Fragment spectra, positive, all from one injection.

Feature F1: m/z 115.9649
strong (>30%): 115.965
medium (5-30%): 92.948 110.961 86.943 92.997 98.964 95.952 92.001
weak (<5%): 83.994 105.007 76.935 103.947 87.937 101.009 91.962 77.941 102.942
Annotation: Reads as inorganic or metal-containing ion. Retention time: 792 s.

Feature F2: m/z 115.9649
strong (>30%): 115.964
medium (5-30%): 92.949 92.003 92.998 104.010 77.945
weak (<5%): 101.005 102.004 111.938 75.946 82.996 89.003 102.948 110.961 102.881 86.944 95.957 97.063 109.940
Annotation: Reads as inorganic or metal-containing ion. A better scan would help confirm this. Retention time: 794 s.

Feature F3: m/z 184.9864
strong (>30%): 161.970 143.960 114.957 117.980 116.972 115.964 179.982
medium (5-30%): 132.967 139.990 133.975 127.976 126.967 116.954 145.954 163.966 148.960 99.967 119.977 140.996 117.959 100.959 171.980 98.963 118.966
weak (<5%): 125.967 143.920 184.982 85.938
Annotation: Reads as inorganic or metal-containing ion. Retention time: 794 s.

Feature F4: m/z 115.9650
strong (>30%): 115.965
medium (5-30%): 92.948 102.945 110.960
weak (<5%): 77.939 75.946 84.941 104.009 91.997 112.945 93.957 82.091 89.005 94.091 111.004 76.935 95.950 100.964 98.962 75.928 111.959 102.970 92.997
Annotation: Reads as inorganic or metal-containing ion. Retention time: 791 s.

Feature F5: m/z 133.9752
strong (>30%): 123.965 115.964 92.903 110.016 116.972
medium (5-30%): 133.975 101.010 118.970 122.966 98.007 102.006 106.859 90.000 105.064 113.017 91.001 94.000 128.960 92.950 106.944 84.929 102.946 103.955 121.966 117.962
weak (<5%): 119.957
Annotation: Reads as inorganic or metal-containing ion. Retention time: 793 s.

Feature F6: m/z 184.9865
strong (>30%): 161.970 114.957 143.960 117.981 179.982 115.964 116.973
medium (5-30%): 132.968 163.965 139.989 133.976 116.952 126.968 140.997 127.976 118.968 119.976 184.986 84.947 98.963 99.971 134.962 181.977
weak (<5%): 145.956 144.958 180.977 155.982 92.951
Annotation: Reads as inorganic or metal-containing ion. Retention time: 792 s.

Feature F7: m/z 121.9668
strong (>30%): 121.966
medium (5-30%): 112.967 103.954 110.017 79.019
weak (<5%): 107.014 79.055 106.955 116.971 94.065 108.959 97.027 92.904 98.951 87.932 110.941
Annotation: Reads as inorganic or metal-containing ion. Retention time: 796 s.

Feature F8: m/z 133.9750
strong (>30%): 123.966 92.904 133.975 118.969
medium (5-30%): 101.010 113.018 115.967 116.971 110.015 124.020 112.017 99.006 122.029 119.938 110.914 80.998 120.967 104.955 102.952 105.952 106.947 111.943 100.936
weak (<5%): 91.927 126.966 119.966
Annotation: Reads as inorganic or metal-containing ion. Retention time: 794 s.

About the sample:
MS platform: maXis 4G
Run type: blank
Title: Nobel twin study blood plasma
Tags: blood, serum, twins, NAFLD, Cirrhosis
